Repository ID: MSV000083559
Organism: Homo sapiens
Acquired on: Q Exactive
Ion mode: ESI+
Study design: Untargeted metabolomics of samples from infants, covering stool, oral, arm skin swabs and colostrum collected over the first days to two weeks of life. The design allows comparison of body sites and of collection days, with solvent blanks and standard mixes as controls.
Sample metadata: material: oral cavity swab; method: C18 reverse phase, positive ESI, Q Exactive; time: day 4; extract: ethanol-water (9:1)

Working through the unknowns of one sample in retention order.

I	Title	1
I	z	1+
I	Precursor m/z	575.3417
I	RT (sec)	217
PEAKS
55.0548 ; intensité 17.90 [C4H7+]
67.0546 ; intensité 14.20 [C5H7+]
79.0545 ; intensité 11.82 [C6H7+]
81.0701 ; intensité 12.08 [C6H9+]
83.0857 ; intensité 24.63 [C6H11+]
97.1012 ; intensité 69.24 [C7H13+]
101.0711 ; intensité 17.30
107.0856 ; intensité 21.29 [C8H11+]
125.0961 ; intensité 100.00 [C8H13O+]
143.1067 ; intensité 13.56 [C8H15O2+]
153.0911 ; intensité 17.91 [C9H13O2+]
171.1016 ; intensité 23.25 [C9H15O3+]
189.1121 ; intensité 90.33 [C9H17O4+]
227.1280 ; intensité 93.85 [C12H19O4+]
245.1384 ; intensité 26.86 [C12H21O5+]
369.2276 ; intensité 30.42 [C20H33O6+]
387.2378 ; intensité 40.58 [C20H35O7+]
415.2330 ; intensité 18.38 [C21H35O8+]
Best ion formula, uncertain: C29H51O11+.

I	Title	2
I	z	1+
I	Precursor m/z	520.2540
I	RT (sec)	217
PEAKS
59.0496 ; intensité 39.18 [C3H7O+]
89.0598 ; intensité 10.95 [C4H9O2+]
105.0336 ; intensité 21.40 [C7H5O+]
117.0911 ; intensité 25.95 [C6H13O2+]
125.0960 ; intensité 4.01 [C8H13O+]
149.0235 ; intensité 23.34 [C8H5O3+]
149.0598 ; intensité 100.00 [C9H9O2+]
150.0634 ; intensité 9.50
163.0755 ; intensité 52.78 [C10H11O2+]
164.0789 ; intensité 4.61
193.0860 ; intensité 29.27 [C11H13O3+]
492.4042 ; intensité 5.13
Best ion formula, uncertain: C27H38NO9+. Estimated probability 0.56.

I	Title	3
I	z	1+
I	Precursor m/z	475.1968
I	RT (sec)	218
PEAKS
59.0496 ; intensité 33.84 [C3H7O+]
89.0598 ; intensité 6.88 [C4H9O2+]
105.0336 ; intensité 31.47 [C7H5O+]
117.0910 ; intensité 12.56 [C6H13O2+]
149.0235 ; intensité 17.33 [C8H5O3+]
149.0598 ; intensité 100.00 [C9H9O2+]
150.0631 ; intensité 8.20
163.0754 ; intensité 48.29 [C10H11O2+]
164.0790 ; intensité 4.91
193.0859 ; intensité 12.92 [C11H13O3+]
Best ion formula, uncertain: C25H31O9+. This scan alone may not settle the call. Estimated probability 0.75.

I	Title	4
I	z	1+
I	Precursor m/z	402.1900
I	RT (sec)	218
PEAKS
67.0546 ; intensité 39.65 [C5H7+]
81.0701 ; intensité 72.51 [C6H9+]
83.0854 ; intensité 45.31 [C6H11+]
93.0696 ; intensité 50.10 [C7H9+]
95.0855 ; intensité 84.33 [C7H11+]
97.0645 ; intensité 46.95 [C6H9O+]
99.0442 ; intensité 64.55 [C5H7O2+]
99.0803 ; intensité 51.51 [C6H11O+]
105.0332 ; intensité 51.17 [C7H5O+]
107.0856 ; intensité 71.09 [C8H11+]
109.1014 ; intensité 55.03 [C8H13+]
121.1007 ; intensité 42.19 [C9H13+]
123.0799 ; intensité 39.99 [C8H11O+]
125.0963 ; intensité 59.52 [C8H13O+]
147.0436 ; intensité 51.07 [C9H7O2+]
149.0599 ; intensité 93.16 [C9H9O2+]
163.0753 ; intensité 100.00 [C10H11O2+]
293.2101 ; intensité 41.80
Best ion formula, uncertain: C22H28NO6+. Another ion of the same compound would help confirm this. Estimated probability 0.53.

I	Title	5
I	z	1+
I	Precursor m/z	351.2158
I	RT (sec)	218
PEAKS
71.0858 ; intensité 4.96 [C5H11+]
89.0237 ; intensité 4.31 [C3H5O3+]
95.0856 ; intensité 3.63 [C7H11+]
97.1014 ; intensité 3.86 [C7H13+]
99.0807 ; intensité 6.35 [C6H11O+]
105.0337 ; intensité 4.22 [C7H5O+]
107.0858 ; intensité 3.20 [C8H11+]
113.0961 ; intensité 5.50 [C7H13O+]
125.0962 ; intensité 6.42 [C8H13O+]
141.0911 ; intensité 4.42 [C8H13O2+]
149.0599 ; intensité 29.10 [C9H9O2+]
150.0636 ; intensité 3.65
189.1127 ; intensité 3.35 [C9H17O4+]
209.0798 ; intensité 4.13
291.1930 ; intensité 2.83
315.2198 ; intensité 6.00
333.2051 ; intensité 5.26 [C20H29O4+]
351.2147 ; intensité 100.00 [C20H31O5+ (precursor)]
Ion formula C20H31O5+; adduct and structure open. This scan alone may not settle the call. Estimated probability 0.92.

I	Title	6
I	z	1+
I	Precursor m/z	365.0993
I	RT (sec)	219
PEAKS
105.0336 ; intensité 51.27 [C7H5O+]
106.0368 ; intensité 5.46
149.0598 ; intensité 100.00 [C9H9O2+]
150.0632 ; intensité 13.13
181.0496 ; intensité 38.75 [C9H9O4+]
182.0531 ; intensité 4.94
211.0943 ; intensité 4.57
365.0995 ; intensité 56.40 [C19H18NaO6+ (precursor)]
Best ion formula, uncertain: C19H18NaO6+. Estimated probability 0.68.
Structure candidates for C19H18O6 [M+Na]+, most likely first: 2-[2-(2-oxo-2-phenylacetyl)oxyethoxy]ethyl benzoate, O=C(OCCOCCOC(=O)c1ccccc1)C(=O)c1ccccc1: 18% | other: 82%

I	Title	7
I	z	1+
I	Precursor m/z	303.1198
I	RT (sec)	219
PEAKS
57.0704 ; intensité 4.20 [C4H9+]
69.0702 ; intensité 4.05 [C5H9+]
71.0859 ; intensité 6.92 [C5H11+]
81.0701 ; intensité 4.84 [C6H9+]
83.0857 ; intensité 4.24 [C6H11+]
89.0234 ; intensité 5.53 [C3H5O3+]
91.0541 ; intensité 6.37 [C7H7+]
95.0856 ; intensité 6.75 [C7H11+]
99.0804 ; intensité 9.80 [C6H11O+]
109.1014 ; intensité 6.51 [C8H13+]
111.0442 ; intensité 5.59 [C6H7O2+]
129.0547 ; intensité 8.15 [C6H9O3+]
141.0911 ; intensité 10.53 [C8H13O2+]
149.0598 ; intensité 4.81 [C9H9O2+]
153.0911 ; intensité 4.39 [C9H13O2+]
169.1223 ; intensité 8.03 [C10H17O2+]
267.1952 ; intensité 7.10
303.1200 ; intensité 100.00 [C15H20NaO5+ (precursor)]
Best ion formula, uncertain: C15H20NaO5+. Estimated probability 0.56.

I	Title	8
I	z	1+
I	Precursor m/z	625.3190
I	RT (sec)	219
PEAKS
55.0548 ; intensité 5.97 [C4H7+]
83.0856 ; intensité 5.70 [C6H11+]
93.0699 ; intensité 3.19 [C7H9+]
97.1013 ; intensité 21.24 [C7H13+]
107.0856 ; intensité 9.44 [C8H11+]
125.0962 ; intensité 32.98 [C8H13O+]
135.0806 ; intensité 4.49 [C9H11O+]
143.1068 ; intensité 3.43 [C8H15O2+]
153.0913 ; intensité 4.73 [C9H13O2+]
171.1018 ; intensité 6.53 [C9H15O3+]
189.1120 ; intensité 19.67 [C9H17O4+]
211.0942 ; intensité 76.61 [C9H16NaO4+]
212.0974 ; intensité 6.67
227.1279 ; intensité 36.77 [C12H19O4+]
228.1314 ; intensité 5.46
437.2147 ; intensité 48.85 [C21H34NaO8+]
438.2182 ; intensité 10.49
625.3195 ; intensité 100.00 [C30H50NaO12+ (precursor)]
Best ion formula, uncertain: C30H50NaO12+.

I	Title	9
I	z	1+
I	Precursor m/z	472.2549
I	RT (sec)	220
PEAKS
59.0496 ; intensité 16.22 [C3H7O+]
59.0609 ; intensité 45.17 [C2H7N2+]
81.0701 ; intensité 5.20 [C6H9+]
93.0699 ; intensité 5.33 [C7H9+]
95.0491 ; intensité 4.09 [C6H7O+]
95.0856 ; intensité 4.43 [C7H11+]
101.0235 ; intensité 9.35 [C4H5O3+]
105.0335 ; intensité 24.57 [C7H5O+]
109.1013 ; intensité 5.20 [C8H13+]
149.0598 ; intensité 4.32 [C9H9O2+]
159.0654 ; intensité 26.15 [C7H11O4+]
163.0755 ; intensité 100.00 [C10H11O2+]
164.0789 ; intensité 11.27
217.1066 ; intensité 5.11 [C10H17O5+]
275.1491 ; intensité 4.66 [C14H19N4O2+]
Best ion formula, uncertain: C24H34N5O5+. The call may need more than this one scan. Estimated probability 0.54.
Structure candidates for C24H33N5O5 [M+H]+, most likely first: CCC(C)C(NC(=O)CN)C(=O)N1CCCC1C(=O)NC(Cc1c[nH]c2ccccc12)C(=O)O (in silico): 6% | CC(C)CC(NC(=O)CN)C(=O)N1CCCC1C(=O)NC(Cc1c[nH]c2ccccc12)C(=O)O (in silico): 4% | other: 90%

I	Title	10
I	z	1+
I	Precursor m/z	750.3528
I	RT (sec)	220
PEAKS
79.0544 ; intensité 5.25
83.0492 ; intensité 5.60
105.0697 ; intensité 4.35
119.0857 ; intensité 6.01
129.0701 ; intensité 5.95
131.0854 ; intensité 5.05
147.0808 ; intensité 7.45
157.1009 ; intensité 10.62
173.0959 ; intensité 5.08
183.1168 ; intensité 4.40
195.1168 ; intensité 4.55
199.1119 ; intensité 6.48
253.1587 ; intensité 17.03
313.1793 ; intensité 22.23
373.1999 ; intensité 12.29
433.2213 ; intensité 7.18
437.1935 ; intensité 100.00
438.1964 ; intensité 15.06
Best ion formula, uncertain: C34H56NO17+. This scan alone may not settle the call.

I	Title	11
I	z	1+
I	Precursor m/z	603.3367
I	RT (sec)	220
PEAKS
55.0548 ; intensité 11.47 [C4H7+]
67.0546 ; intensité 7.70 [C5H7+]
83.0857 ; intensité 12.56 [C6H11+]
97.1013 ; intensité 45.36 [C7H13+]
107.0856 ; intensité 13.17 [C8H11+]
125.0961 ; intensité 69.24 [C8H13O+]
135.0804 ; intensité 8.38 [C9H11O+]
153.0910 ; intensité 22.85 [C9H13O2+]
171.1016 ; intensité 15.82 [C9H15O3+]
189.1122 ; intensité 56.93 [C9H17O4+]
227.1280 ; intensité 100.00 [C12H19O4+]
228.1314 ; intensité 10.58
245.1382 ; intensité 9.80 [C12H21O5+]
379.2109 ; intensité 7.20 [C21H31O6+]
397.2225 ; intensité 36.04 [C21H33O7+]
398.2256 ; intensité 7.67
415.2329 ; intensité 38.84 [C21H35O8+]
416.2363 ; intensité 8.85
Best ion formula, uncertain: C30H51O12+.

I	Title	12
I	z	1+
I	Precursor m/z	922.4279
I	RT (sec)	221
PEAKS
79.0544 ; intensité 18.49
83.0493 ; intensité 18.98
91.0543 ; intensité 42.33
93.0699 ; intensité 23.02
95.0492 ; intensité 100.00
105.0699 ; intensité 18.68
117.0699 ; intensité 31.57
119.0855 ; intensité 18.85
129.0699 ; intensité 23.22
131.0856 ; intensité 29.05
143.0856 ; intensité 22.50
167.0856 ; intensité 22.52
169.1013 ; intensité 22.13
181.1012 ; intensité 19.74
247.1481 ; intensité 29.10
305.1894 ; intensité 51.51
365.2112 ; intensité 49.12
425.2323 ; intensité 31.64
Low-mass fragments fit 169.1013 C13H13+, 143.0856 C11H11+, 131.0856 C10H11+, 129.0699 C10H9+, 119.0855 C9H11+, 117.0699 C9H9+, 105.0699 C8H9+, 95.0492 C6H7O+, 93.0699 C7H9+, 91.0543 C7H7+, 83.0493 C5H7O+, 79.0544 C6H7+. Possible markers: 91.0543 (benzyl or tropylium). No formula scored well. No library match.

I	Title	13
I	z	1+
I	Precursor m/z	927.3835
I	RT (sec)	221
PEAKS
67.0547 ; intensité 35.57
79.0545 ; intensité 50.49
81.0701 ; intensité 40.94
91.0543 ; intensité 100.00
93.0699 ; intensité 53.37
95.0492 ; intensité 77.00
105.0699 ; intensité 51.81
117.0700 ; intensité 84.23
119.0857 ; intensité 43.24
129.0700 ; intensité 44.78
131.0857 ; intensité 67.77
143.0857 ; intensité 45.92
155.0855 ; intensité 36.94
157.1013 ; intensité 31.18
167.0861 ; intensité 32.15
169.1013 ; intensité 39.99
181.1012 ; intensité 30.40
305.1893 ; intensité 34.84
Low-mass fragments fit 169.1013 C13H13+, 157.1013 C12H13+, 155.0855 C12H11+, 143.0857 C11H11+, 131.0857 C10H11+, 129.0700 C10H9+, 119.0857 C9H11+, 117.0700 C9H9+, 105.0699 C8H9+, 95.0492 C6H7O+, 93.0699 C7H9+, 91.0543 C7H7+, 81.0701 C6H9+, 79.0545 C6H7+, 67.0547 C5H7+. Possible markers: 91.0543 (benzyl or tropylium). No formula scored well. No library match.

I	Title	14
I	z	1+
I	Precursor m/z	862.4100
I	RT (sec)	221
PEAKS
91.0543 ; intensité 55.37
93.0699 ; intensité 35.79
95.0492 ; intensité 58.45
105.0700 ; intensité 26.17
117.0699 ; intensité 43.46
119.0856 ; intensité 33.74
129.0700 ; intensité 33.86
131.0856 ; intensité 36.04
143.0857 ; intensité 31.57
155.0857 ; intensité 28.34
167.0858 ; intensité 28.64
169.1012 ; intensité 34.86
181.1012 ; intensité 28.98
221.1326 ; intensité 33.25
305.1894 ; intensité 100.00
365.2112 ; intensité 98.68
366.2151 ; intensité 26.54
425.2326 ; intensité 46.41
Low-mass fragments fit 169.1012 C13H13+, 155.0857 C12H11+, 143.0857 C11H11+, 131.0856 C10H11+, 129.0700 C10H9+, 119.0856 C9H11+, 117.0699 C9H9+, 105.0700 C8H9+, 95.0492 C6H7O+, 93.0699 C7H9+, 91.0543 C7H7+. Possible markers: 91.0543 (benzyl or tropylium). No formula scored well. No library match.

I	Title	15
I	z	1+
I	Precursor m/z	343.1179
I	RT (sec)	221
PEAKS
67.0546 ; intensité 11.79 [C5H7+]
71.0859 ; intensité 8.35 [C5H11+]
93.0700 ; intensité 10.06 [C7H9+]
95.0856 ; intensité 27.61 [C7H11+]
97.1013 ; intensité 9.98 [C7H13+]
99.0805 ; intensité 10.20 [C6H11O+]
105.0336 ; intensité 35.84 [C7H5O+]
109.1013 ; intensité 28.44 [C8H13+]
125.0961 ; intensité 15.72 [C8H13O+]
133.0285 ; intensité 29.86 [C8H5O2+]
137.0962 ; intensité 19.98 [C9H13O+]
149.0598 ; intensité 100.00 [C9H9O2+]
150.0632 ; intensité 10.00
155.1067 ; intensité 18.85
163.0754 ; intensité 38.31 [C10H11O2+]
177.0548 ; intensité 12.57 [C10H9O3+]
189.1122 ; intensité 17.92
291.1953 ; intensité 13.82
Ion C19H19O6+, likely [M+H]+ of C19H18O6; structure open. Estimated probability 0.89.
Structure candidates for C19H18O6 [M+H]+, most likely first: 2-[2-(2-oxo-2-phenylacetyl)oxyethoxy]ethyl benzoate, O=C(OCCOCCOC(=O)c1ccccc1)C(=O)c1ccccc1: 25% | [3-(2-benzoyloxyethoxy)-3-oxopropyl] benzoate, O=C(CCOC(=O)c1ccccc1)OCCOC(=O)c1ccccc1: 4% | other: 71%

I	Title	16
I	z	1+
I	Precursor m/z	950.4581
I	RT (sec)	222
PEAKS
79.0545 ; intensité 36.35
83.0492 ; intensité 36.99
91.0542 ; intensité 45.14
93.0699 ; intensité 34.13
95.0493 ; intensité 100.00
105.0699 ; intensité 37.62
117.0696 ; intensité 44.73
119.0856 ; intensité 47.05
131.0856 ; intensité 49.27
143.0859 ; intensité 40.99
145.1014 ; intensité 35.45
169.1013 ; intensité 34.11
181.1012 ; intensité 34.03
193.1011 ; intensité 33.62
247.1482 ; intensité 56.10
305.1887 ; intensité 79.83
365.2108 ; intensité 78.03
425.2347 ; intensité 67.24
Low-mass fragments fit 169.1013 C13H13+, 145.1014 C11H13+, 143.0859 C11H11+, 131.0856 C10H11+, 119.0856 C9H11+, 117.0696 C9H9+, 105.0699 C8H9+, 95.0493 C6H7O+, 93.0699 C7H9+, 91.0542 C7H7+, 83.0492 C5H7O+, 79.0545 C6H7+. Possible markers: 91.0542 (benzyl or tropylium). No formula scored well. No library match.

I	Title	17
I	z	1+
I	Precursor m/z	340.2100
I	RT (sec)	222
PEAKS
57.0704 ; intensité 54.88 [C4H9+]
67.0546 ; intensité 25.07 [C5H7+]
81.0701 ; intensité 26.88 [C6H9+]
85.0649 ; intensité 77.78 [C5H9O+]
93.0699 ; intensité 23.55 [C7H9+]
95.0856 ; intensité 100.00 [C7H11+]
109.1012 ; intensité 28.98 [C8H13+]
123.0805 ; intensité 26.66 [C8H11O+]
141.0910 ; intensité 32.35 [C8H13O2+]
149.0599 ; intensité 22.80 [C9H9O2+]
153.0910 ; intensité 27.39 [C9H13O2+]
159.1017 ; intensité 39.89 [C8H15O3+]
187.1330 ; intensité 21.41 [C10H19O3+]
221.1174 ; intensité 86.04 [C13H17O3+]
259.1691 ; intensité 39.23 [C17H23O2+]
287.1638 ; intensité 79.15 [C18H23O3+]
305.1751 ; intensité 64.16 [C18H25O4+]
323.1855 ; intensité 58.30 [C18H27O5+]
Ion C18H30NO5+, likely [M+NH4]+ of C18H26O5; structure open. This scan alone may not settle the call. Estimated probability 0.82.

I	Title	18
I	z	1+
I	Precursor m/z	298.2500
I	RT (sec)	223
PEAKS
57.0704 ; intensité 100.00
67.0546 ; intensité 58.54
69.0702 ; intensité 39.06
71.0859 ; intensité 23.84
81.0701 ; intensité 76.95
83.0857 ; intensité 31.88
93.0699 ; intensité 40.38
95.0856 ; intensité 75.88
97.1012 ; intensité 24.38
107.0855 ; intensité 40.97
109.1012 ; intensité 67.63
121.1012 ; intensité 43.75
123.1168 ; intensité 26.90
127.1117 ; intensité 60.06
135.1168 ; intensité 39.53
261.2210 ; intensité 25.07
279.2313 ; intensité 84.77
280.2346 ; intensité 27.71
Low-mass fragments fit 135.1168 C10H15+, 127.1117 C8H15O+, 123.1168 C9H15+, 121.1012 C9H13+, 109.1012 C8H13+, 107.0855 C8H11+, 97.1012 C7H13+, 95.0856 C7H11+, 93.0699 C7H9+, 83.0857 C6H11+, 81.0701 C6H9+, 71.0859 C5H11+, 69.0702 C5H9+, 67.0546 C5H7+, 57.0704 C4H9+. Candidate ion formulas, none certain: C16H32N3O2+, score 0.10. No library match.

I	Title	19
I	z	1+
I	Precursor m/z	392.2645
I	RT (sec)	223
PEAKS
57.0704 ; intensité 30.59 [C4H9+]
71.0858 ; intensité 18.77 [C5H11+]
83.0857 ; intensité 23.34 [C6H11+]
97.1013 ; intensité 16.47 [C7H13+]
125.0963 ; intensité 15.28 [C8H13O+]
149.0234 ; intensité 100.00 [C8H5O3+]
149.0596 ; intensité 18.29 [C9H9O2+]
157.0861 ; intensité 18.42 [C8H13O3+]
163.0753 ; intensité 14.56 [C10H11O2+]
175.0971 ; intensité 15.22 [C8H15O4+]
187.1327 ; intensité 15.45 [C10H19O3+]
199.0964 ; intensité 14.26 [C10H15O4+]
201.1485 ; intensité 46.22 [C11H21O3+]
213.1121 ; intensité 23.06 [C11H17O4+]
227.1279 ; intensité 18.51
231.1226 ; intensité 27.25 [C11H19O5+]
357.2282 ; intensité 38.62 [C19H33O6+]
369.1955 ; intensité 15.23
Best ion formula, uncertain: C19H38NO7+.

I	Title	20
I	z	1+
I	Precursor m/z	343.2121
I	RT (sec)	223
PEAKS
67.0546 ; intensité 34.86 [C5H7+]
71.0858 ; intensité 59.23 [C5H11+]
81.0701 ; intensité 32.71 [C6H9+]
93.0700 ; intensité 38.16 [C7H9+]
95.0856 ; intensité 85.30 [C7H11+]
97.1012 ; intensité 33.94 [C7H13+]
99.0805 ; intensité 73.24 [C6H11O+]
105.0335 ; intensité 70.80 [C7H5O+]
107.0856 ; intensité 27.69 [C8H11+]
109.1012 ; intensité 94.19 [C8H13+]
121.1012 ; intensité 31.59 [C9H13+]
125.0961 ; intensité 51.90 [C8H13O+]
137.0961 ; intensité 47.17 [C9H13O+]
155.1067 ; intensité 62.89 [C9H15O2+]
163.0755 ; intensité 100.00 [C10H11O2+]
163.1117 ; intensité 31.79 [C11H15O+]
189.1121 ; intensité 78.91 [C9H17O4+]
227.1278 ; intensité 34.52 [C12H19O4+]
Ion C18H31O6+, likely [M+H]+ of C18H30O6; structure open. Estimated probability 0.87.

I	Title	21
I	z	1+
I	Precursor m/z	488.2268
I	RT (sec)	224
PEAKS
59.0496 ; intensité 12.13 [C3H7O+]
59.0609 ; intensité 14.76
93.0700 ; intensité 11.75 [C7H9+]
95.0857 ; intensité 32.18 [C7H11+]
105.0335 ; intensité 12.03 [C7H5O+]
107.0856 ; intensité 13.87 [C8H11+]
109.1012 ; intensité 16.17 [C8H13+]
121.1014 ; intensité 11.27 [C9H13+]
147.0443 ; intensité 34.62 [C9H7O2+]
149.0598 ; intensité 43.16 [C9H9O2+]
159.0442 ; intensité 100.00 [C10H7O2+]
160.0473 ; intensité 14.45
163.0752 ; intensité 19.31 [C10H11O2+]
164.0787 ; intensité 12.51
197.0959 ; intensité 19.78 [C14H13O+]
225.0909 ; intensité 16.36 [C15H13O2+]
243.1014 ; intensité 66.75 [C15H15O3+]
261.1116 ; intensité 66.70 [C15H17O4+]
Best ion formula, uncertain: C26H34NO8+. The call may need more than this one scan. Estimated probability 0.53.

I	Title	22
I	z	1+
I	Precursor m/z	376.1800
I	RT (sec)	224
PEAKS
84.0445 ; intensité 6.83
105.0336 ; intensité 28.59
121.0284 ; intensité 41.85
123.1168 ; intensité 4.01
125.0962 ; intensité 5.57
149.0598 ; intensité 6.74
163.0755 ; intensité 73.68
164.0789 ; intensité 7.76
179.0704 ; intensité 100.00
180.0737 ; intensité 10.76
Low-mass fragments fit 125.0962 C8H13O+, 84.0445 C4H6NO+. No formula scored well. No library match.

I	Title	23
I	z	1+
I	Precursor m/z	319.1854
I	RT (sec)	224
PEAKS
55.0548 ; intensité 34.55 [C4H7+]
56.0500 ; intensité 43.36 [C3H6N+]
56.0626 ; intensité 18.47
81.0701 ; intensité 20.39 [C6H9+]
83.0493 ; intensité 41.55 [C5H7O+]
83.0857 ; intensité 17.13 [C6H11+]
84.0446 ; intensité 96.14 [C4H6NO+]
86.0602 ; intensité 32.20 [C4H8NO+]
89.0234 ; intensité 52.73 [C3H5O3+]
99.0805 ; intensité 16.06 [C6H11O+]
107.0855 ; intensité 29.39 [C8H11+]
115.0390 ; intensité 12.50 [C5H7O3+]
122.1091 ; intensité 35.62
123.1169 ; intensité 100.00 [C9H15+]
125.0961 ; intensité 61.52 [C8H13O+]
140.1198 ; intensité 16.55
145.0860 ; intensité 17.97 [C7H13O3+]
170.1176 ; intensité 28.34 [C9H16NO2+]
Ion C14H27N2O6+, likely [M+NH4]+ of C14H23NO6; structure open. Another ion of the same compound would help confirm this. Estimated probability 0.76.

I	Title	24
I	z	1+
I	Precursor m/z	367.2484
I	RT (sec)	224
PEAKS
99.0441 ; intensité 24.16 [C5H7O2+]
105.0336 ; intensité 8.54 [C7H5O+]
113.0961 ; intensité 43.58 [C7H13O+]
141.0910 ; intensité 47.02 [C8H13O2+]
149.0598 ; intensité 100.00 [C9H9O2+]
151.1117 ; intensité 6.67 [C10H15O+]
152.9948 ; intensité 18.57
162.9791 ; intensité 15.80
163.0754 ; intensité 11.36 [C10H11O2+]
177.1272 ; intensité 4.56 [C12H17O+]
180.9897 ; intensité 83.11
185.1172 ; intensité 28.86 [C10H17O3+]
199.0002 ; intensité 6.42
237.0521 ; intensité 4.52
255.0626 ; intensité 7.35
275.2004 ; intensité 7.65 [C18H27O2+]
293.2104 ; intensité 4.97 [C18H29O3+]
367.2469 ; intensité 8.40 [C21H35O5+ (precursor)]
Best ion formula, uncertain: C21H35O5+. This scan alone may not settle the call. Estimated probability 0.85.

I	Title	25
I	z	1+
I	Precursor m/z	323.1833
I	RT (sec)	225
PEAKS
67.0546 ; intensité 6.38 [C5H7+]
71.0858 ; intensité 8.01 [C5H11+]
81.0701 ; intensité 22.33 [C6H9+]
93.0699 ; intensité 6.76 [C7H9+]
95.0855 ; intensité 10.20 [C7H11+]
99.0805 ; intensité 7.60 [C6H11O+]
107.0854 ; intensité 4.93 [C8H11+]
115.0390 ; intensité 11.36 [C5H7O3+]
120.9954 ; intensité 5.47
123.1169 ; intensité 58.01 [C9H15+]
155.0316 ; intensité 100.00 [C5H8NaO4+]
179.1064 ; intensité 6.38 [C11H15O2+]
259.1692 ; intensité 49.37
260.1717 ; intensité 8.29
277.1407 ; intensité 65.48 [C14H22NaO4+]
287.1641 ; intensité 4.89
305.2106 ; intensité 4.95
323.1823 ; intensité 21.20 [C16H28NaO5+ (precursor)]
Best ion formula, uncertain: C16H28NaO5+. Another ion of the same compound would help confirm this. Estimated probability 0.70.
